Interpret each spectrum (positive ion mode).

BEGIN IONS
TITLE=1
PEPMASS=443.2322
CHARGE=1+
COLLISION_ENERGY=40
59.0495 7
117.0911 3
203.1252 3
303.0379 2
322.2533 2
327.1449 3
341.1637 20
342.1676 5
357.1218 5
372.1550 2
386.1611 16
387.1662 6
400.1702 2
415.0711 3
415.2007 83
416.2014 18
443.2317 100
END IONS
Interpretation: Tentative composition C28H31N2O3+. Confidence 0.85. Elutes at 6.0 min.
Peak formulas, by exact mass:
- 59.0495: C3H7O+
- 415.2007: C26H27N2O3+
- 443.2317: C28H31N2O3+ precursor

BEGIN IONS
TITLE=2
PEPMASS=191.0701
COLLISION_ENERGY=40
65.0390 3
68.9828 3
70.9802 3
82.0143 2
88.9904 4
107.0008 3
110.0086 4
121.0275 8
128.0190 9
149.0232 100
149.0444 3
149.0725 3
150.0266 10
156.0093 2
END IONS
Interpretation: Tentative composition C11H11O3+. Confidence 0.81. Elutes at 6.0 min.
Peak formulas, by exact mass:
- 149.0232: C8H5O3+

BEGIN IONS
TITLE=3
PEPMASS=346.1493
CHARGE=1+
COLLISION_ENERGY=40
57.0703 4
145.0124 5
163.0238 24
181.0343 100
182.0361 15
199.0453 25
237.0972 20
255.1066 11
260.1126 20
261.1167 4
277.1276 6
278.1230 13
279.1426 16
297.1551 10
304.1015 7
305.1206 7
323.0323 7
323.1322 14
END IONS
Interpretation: Candidate ion formulas, none certain: C15H24NO8+, score 0.76. If right, neutral C15H20O8, [M+NH4]+. If C15H24NO8+: peaks explained: 278.1230 C11H20NO7+, 277.1276 C12H21O7+, 260.1126 C11H18NO6+, 237.0972 C9H17O7+, 199.0453 C5H11O8+, 181.0343 C5H9O7+, 163.0238 C5H7O6+, 145.0124 C5H5O5+, 57.0703 C4H9+. Elutes at 6.0 min.

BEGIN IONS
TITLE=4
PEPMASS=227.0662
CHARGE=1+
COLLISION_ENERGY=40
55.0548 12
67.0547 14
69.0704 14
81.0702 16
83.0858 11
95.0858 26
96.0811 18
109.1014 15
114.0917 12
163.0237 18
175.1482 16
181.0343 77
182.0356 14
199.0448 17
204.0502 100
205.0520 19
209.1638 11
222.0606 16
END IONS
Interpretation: Small ions: 96.0811 C6H10N+, 69.0704 C5H9+, 67.0547 C5H7+, 55.0548 C4H7+. Elutes at 6.0 min.

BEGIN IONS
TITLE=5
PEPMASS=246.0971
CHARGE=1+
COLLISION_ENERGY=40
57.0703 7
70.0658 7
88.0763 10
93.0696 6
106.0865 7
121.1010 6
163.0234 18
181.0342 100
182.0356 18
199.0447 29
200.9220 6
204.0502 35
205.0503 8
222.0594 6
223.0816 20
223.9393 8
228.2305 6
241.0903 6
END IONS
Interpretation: Tentative composition C10H16NO6+. The call may need more than this one scan. The spectrum may be mixed. Elutes at 6.0 min.

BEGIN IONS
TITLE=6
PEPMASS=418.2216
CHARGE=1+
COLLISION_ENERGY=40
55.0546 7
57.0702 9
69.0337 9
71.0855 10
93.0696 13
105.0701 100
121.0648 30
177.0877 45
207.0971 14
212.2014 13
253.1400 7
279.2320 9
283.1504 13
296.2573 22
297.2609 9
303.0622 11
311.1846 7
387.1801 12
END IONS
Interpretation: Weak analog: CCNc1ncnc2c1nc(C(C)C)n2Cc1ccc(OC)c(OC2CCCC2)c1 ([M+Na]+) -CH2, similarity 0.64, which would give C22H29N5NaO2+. Mass differences fit CH5N to 387.1801. Small ions: 121.0648 C8H9O+, 105.0701 C8H9+, 93.0696 C7H9+, 71.0855 C5H11+, 69.0337 C4H5O+, 57.0702 C4H9+, 55.0546 C4H7+. Elutes at 6.0 min.

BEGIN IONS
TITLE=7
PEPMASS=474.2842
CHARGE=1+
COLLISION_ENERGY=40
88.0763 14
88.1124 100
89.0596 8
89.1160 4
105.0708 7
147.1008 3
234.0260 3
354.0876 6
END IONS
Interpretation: Small ions: 89.0596 C4H9O2+, 88.1124 C5H14N+, 88.0763 C4H10NO+. Elutes at 6.0 min.

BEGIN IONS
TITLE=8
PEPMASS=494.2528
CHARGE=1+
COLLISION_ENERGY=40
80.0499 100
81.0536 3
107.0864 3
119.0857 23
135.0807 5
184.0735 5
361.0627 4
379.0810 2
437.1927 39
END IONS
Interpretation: Small ions: 119.0857 C9H11+, 80.0499 C5H6N+. Elutes at 6.1 min.

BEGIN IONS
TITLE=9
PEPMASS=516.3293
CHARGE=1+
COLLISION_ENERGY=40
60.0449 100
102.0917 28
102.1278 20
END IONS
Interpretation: Candidate ion formulas, none certain: C23H51NO9P+, score 0.52; C28H47NNaO6+, score 0.15. If right, neutral C23H50NO9P, [M+H]+. If C23H51NO9P+: fragment formulas: 102.1278 C6H16N+, 102.0917 C5H12NO+, 60.0449 C2H6NO+. The spectrum may be mixed. Elutes at 6.1 min.

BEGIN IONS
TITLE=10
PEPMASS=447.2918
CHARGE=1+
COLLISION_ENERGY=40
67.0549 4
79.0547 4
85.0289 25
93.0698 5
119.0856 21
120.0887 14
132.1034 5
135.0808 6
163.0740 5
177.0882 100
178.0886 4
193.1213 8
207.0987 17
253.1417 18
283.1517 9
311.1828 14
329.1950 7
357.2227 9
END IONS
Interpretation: Small ions: 135.0808 C9H11O+, 119.0856 C9H11+, 93.0698 C7H9+, 85.0289 C4H5O2+. Elutes at 6.1 min.

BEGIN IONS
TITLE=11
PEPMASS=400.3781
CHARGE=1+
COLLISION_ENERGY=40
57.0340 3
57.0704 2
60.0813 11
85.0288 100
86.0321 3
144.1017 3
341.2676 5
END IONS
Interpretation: Tentative composition C24H50NO3+. Confidence 0.67. The spectrum may be mixed. Elutes at 6.2 min.
Peak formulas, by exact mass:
- 60.0813: C3H10N+
- 85.0288: C4H5O2+
Candidates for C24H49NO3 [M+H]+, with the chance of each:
- CCCCCCCCCCCCCCCCCOC(CC(=O)[O-])C[N+](C)(C)C (in silico) (17%)
- none of these (83%)

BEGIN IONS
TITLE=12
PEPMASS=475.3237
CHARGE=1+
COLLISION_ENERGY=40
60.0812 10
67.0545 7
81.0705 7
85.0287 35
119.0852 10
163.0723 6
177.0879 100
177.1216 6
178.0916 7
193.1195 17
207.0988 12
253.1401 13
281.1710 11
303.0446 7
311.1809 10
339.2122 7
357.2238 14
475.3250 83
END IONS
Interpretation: Small ions: 119.0852 C9H11+, 85.0287 C4H5O2+, 81.0705 C6H9+, 67.0545 C5H7+, 60.0812 C3H10N+. Elutes at 6.2 min.

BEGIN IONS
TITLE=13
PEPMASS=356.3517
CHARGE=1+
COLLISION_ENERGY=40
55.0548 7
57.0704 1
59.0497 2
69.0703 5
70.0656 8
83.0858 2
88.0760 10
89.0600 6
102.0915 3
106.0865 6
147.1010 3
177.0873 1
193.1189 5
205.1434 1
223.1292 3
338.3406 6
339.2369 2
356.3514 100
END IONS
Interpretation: [M+H]+ of C22H45NO2; a weak lead is n-oleyldiethanolamine, CCCCCCCCC=CCCCCCCCCN(CCO)CCO or something close to it. Confidence 0.68. Elutes at 6.2 min.
Peak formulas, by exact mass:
- 55.0548: C4H7+
- 57.0704: C4H9+
- 59.0497: C3H7O+
- 69.0703: C5H9+
- 70.0656: C4H8N+
- 83.0858: C6H11+
- 88.0760: C4H10NO+
- 102.0915: C5H12NO+
- 106.0865: C4H12NO2+
- 356.3514: C22H46NO2+ precursor
Candidates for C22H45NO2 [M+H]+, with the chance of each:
- n-oleyldiethanolamine, CCCCCCCCC=CCCCCCCCCN(CCO)CCO (68%)
- none of these (32%)

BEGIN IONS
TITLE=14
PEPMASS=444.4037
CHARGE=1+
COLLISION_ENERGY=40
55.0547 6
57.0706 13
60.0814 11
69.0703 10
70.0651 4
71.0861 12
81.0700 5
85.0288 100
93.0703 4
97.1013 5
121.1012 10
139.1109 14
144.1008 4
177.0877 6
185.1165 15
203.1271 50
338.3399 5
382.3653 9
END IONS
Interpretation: Tentative composition C26H54NO4+. Class: Fatty Acyls. A better scan would help confirm this. Confidence 0.83. Elutes at 6.2 min.
Peak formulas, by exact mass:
- 55.0547: C4H7+
- 57.0706: C4H9+
- 69.0703: C5H9+
- 71.0861: C5H11+
- 81.0700: C6H9+
- 85.0288: C4H5O2+
- 93.0703: C7H9+
- 97.1013: C7H13+
- 121.1012: C9H13+
- 139.1109: C9H15O+
- 185.1165: C10H17O3+
- 203.1271: C10H19O4+
Candidates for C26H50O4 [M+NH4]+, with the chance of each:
- Dioctyl sebacate, CCCCCCCCOC(=O)CCCCCCCCC(=O)OCCCCCCCC (18%)
- bis (2ethylhexyl) sebacate, CCCCC(CC)COC(=O)CCCCCCCCC(=O)OCC(CC)CCCC (4%)
- bis(6-methylheptyl) decanedioate, CC(C)CCCCCOC(=O)CCCCCCCCC(=O)OCCCCCC(C)C (3%)
- none of these (75%)

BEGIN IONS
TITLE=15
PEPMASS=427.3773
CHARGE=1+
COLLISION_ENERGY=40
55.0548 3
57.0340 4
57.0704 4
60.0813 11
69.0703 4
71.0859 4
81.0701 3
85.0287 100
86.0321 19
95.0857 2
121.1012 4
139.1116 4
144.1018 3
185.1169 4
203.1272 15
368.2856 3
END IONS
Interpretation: Tentative composition C26H51O4+. The call may need more than this one scan. Confidence 0.76. The spectrum may be mixed. Elutes at 6.2 min.
Peak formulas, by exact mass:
- 57.0704: C4H9+
- 69.0703: C5H9+
- 71.0859: C5H11+
- 85.0287: C4H5O2+
- 121.1012: C9H13+
- 139.1116: C9H15O+
- 185.1169: C10H17O3+
- 203.1272: C10H19O4+
Candidates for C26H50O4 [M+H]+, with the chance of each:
- bis (2ethylhexyl) sebacate, CCCCC(CC)COC(=O)CCCCCCCCC(=O)OCC(CC)CCCC (21%)
- Dioctyl sebacate, CCCCCCCCOC(=O)CCCCCCCCC(=O)OCCCCCCCC (13%)
- bis(6-methylheptyl) decanedioate, CC(C)CCCCCOC(=O)CCCCCCCCC(=O)OCCCCCC(C)C (4%)
- bis(2-ethylhexyl) 2-ethyloctanedioate, CCCCC(CC)COC(=O)CCCCCC(CC)C(=O)OCC(CC)CCCC (3%)
- none of these (59%)

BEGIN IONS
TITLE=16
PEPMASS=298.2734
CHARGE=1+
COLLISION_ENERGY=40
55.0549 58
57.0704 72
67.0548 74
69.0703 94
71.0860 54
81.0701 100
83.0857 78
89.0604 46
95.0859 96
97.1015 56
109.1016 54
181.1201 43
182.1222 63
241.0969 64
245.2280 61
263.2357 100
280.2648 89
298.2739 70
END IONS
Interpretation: Ion formula C18H36NO2+; adduct and structure open. Confidence 1.00. Elutes at 6.3 min.
Peak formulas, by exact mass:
- 55.0549: C4H7+
- 57.0704: C4H9+
- 67.0548: C5H7+
- 69.0703: C5H9+
- 71.0860: C5H11+
- 81.0701: C6H9+
- 83.0857: C6H11+
- 95.0859: C7H11+
- 97.1015: C7H13+
- 109.1016: C8H13+
- 280.2648: C18H34NO+
- 298.2739: C18H36NO2+ precursor

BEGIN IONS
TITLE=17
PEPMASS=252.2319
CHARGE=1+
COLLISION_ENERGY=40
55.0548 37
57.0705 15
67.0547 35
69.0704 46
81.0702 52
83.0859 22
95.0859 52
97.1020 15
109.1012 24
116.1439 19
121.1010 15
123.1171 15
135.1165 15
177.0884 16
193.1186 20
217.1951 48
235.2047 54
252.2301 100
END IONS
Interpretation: Mass differences fit H2O + NH3 to 217.1951. Small ions: 135.1165 C10H15+, 123.1171 C9H15+, 121.1010 C9H13+, 116.1439 C7H18N+, 109.1012 C8H13+, 95.0859 C7H11+, 83.0859 C6H11+, 81.0702 C6H9+, 69.0704 C5H9+, 67.0547 C5H7+, 57.0705 C4H9+, 55.0548 C4H7+. Elutes at 6.3 min.

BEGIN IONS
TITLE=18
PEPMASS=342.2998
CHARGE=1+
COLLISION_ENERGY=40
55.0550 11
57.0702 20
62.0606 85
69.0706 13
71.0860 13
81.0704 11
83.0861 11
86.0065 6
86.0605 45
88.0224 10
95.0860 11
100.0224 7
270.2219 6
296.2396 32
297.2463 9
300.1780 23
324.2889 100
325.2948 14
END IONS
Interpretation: Ion formula C20H40NO3+; adduct and structure open. Confidence 0.99. Elutes at 6.5 min.
Peak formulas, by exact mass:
- 55.0550: C4H7+
- 57.0702: C4H9+
- 62.0606: C2H8NO+
- 69.0706: C5H9+
- 71.0860: C5H11+
- 81.0704: C6H9+
- 83.0861: C6H11+
- 86.0605: C4H8NO+
- 95.0860: C7H11+

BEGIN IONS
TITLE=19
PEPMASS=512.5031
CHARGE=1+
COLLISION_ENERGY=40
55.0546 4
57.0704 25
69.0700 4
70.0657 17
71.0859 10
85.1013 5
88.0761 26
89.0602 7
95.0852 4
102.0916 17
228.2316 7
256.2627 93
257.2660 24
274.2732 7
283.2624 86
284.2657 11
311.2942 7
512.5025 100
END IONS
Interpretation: Ion formula C32H66NO3+; adduct and structure open. Elutes at 6.5 min.

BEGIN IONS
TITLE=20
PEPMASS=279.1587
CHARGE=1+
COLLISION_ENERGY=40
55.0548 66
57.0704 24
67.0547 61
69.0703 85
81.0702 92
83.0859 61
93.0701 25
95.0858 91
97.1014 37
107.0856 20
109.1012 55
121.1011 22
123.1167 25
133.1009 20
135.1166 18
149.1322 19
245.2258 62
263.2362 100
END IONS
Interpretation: Ion C16H23O4+, likely [M+H]+ of C16H22O4; structure open. Class: Benzene and substituted derivatives. Confidence 0.98. Elutes at 6.5 min.
Peak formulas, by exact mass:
- 55.0548: C4H7+
- 57.0704: C4H9+
- 67.0547: C5H7+
- 69.0703: C5H9+
- 81.0702: C6H9+
- 83.0859: C6H11+
- 93.0701: C7H9+
- 95.0858: C7H11+
- 97.1014: C7H13+
- 107.0856: C8H11+
- 109.1012: C8H13+
- 121.1011: C9H13+
- 123.1167: C9H15+
- 133.1009: C10H13+
- 135.1166: C10H15+
- 149.1322: C11H17+
Candidates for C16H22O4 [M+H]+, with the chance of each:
- Dibutyl phthalate, CCCCOC(=O)c1ccccc1C(=O)OCCCC (30%)
- Diisobutyl phthalate, CC(C)COC(=O)c1ccccc1C(=O)OCC(C)C (11%)
- none of these (59%)

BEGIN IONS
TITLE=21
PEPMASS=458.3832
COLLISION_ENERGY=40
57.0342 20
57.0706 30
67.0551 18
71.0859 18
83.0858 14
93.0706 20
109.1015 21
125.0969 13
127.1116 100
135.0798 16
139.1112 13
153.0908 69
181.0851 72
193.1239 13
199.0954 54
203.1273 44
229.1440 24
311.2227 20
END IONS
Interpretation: Ion C26H52NO5+, likely [M+NH4]+ of C26H48O5; structure open. Class: Fatty Acyls. Confidence 0.88. Elutes at 6.6 min.
Peak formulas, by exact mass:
- 57.0342: C3H5O+
- 57.0706: C4H9+
- 67.0551: C5H7+
- 71.0859: C5H11+
- 83.0858: C6H11+
- 93.0706: C7H9+
- 109.1015: C8H13+
- 125.0969: C8H13O+
- 127.1116: C8H15O+
- 135.0798: C9H11O+
- 139.1112: C9H15O+
- 153.0908: C9H13O2+
- 203.1273: C10H19O4+
- 229.1440: C12H21O4+

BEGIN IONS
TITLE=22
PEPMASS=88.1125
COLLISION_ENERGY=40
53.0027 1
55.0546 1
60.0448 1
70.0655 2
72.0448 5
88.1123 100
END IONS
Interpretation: No annotation. Elutes at 6.7 min.

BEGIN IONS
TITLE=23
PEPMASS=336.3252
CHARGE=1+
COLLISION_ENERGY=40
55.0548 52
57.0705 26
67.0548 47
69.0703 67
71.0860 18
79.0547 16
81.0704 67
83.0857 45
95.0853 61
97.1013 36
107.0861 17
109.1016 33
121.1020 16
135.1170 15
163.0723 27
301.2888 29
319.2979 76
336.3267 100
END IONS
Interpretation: Ion formula C22H42NO+; adduct and structure open. Confidence 0.99. Elutes at 6.7 min.
Peak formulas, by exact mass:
- 55.0548: C4H7+
- 57.0705: C4H9+
- 67.0548: C5H7+
- 69.0703: C5H9+
- 71.0860: C5H11+
- 79.0547: C6H7+
- 81.0704: C6H9+
- 83.0857: C6H11+
- 95.0853: C7H11+
- 97.1013: C7H13+
- 107.0861: C8H11+
- 109.1016: C8H13+
- 121.1020: C9H13+
- 135.1170: C10H15+
- 301.2888: C22H37+
- 336.3267: C22H42NO+ precursor

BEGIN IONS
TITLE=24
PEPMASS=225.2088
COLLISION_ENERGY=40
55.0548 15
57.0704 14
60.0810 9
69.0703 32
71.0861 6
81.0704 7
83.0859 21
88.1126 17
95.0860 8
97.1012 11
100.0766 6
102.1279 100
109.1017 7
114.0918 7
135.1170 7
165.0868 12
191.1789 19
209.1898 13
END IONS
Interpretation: Small ions: 102.1279 C6H16N+, 88.1126 C5H14N+, 60.0810 C3H10N+. Elutes at 6.7 min.

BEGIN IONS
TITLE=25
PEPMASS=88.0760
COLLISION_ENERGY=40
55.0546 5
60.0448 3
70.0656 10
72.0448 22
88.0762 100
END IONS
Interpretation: Ion C4H10NO+, likely [M+H]+ of C4H9NO; structure open. Confidence 0.88. The spectrum may be mixed. Elutes at 6.7 min.
Peak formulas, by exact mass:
- 60.0448: C2H6NO+
- 70.0656: C4H8N+
- 72.0448: C3H6NO+
- 88.0762: C4H10NO+ precursor
Candidates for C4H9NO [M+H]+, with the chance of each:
- Butyramide, CCCC(N)=O (18%)
- Dimethylacetamide, CC(=O)N(C)C (15%)
- Isobutyramide, CC(C)C(N)=O (6%)
- 3-aminobut-3-en-1-ol, C=C(N)CCO (6%)
- none of these (55%)

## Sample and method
Organism or sample type: Homo sapiens
Instrument: Thermo Orbitrap Exploris 120
Method: positive ion mode, C18
Material: whole blood
Run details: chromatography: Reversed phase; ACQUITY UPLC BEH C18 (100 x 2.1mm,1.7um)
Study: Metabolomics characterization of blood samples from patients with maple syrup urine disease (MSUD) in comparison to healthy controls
